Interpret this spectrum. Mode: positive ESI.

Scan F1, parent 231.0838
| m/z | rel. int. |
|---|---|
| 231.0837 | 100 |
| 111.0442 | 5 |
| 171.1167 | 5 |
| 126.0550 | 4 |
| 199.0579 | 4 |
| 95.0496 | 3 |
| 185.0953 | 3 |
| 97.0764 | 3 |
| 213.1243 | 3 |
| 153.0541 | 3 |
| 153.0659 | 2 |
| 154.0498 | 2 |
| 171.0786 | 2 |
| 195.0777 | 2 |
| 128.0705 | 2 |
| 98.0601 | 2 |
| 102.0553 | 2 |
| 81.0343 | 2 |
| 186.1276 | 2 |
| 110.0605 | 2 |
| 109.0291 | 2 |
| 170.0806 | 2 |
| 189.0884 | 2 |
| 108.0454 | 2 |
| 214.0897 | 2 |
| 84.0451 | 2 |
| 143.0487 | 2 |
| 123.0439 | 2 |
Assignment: Tentative composition C8H16NaO6+. This scan alone may not settle the call. RT = 44 s

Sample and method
Source given for the study: environmental samples
MS platform: Q Exactive
Extract: solid-phase extraction, PPL cartridge
Material: seawater dissolved organic matter
Setting: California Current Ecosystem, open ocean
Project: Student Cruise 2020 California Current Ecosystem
Tags: DOM, Ocean, CCE
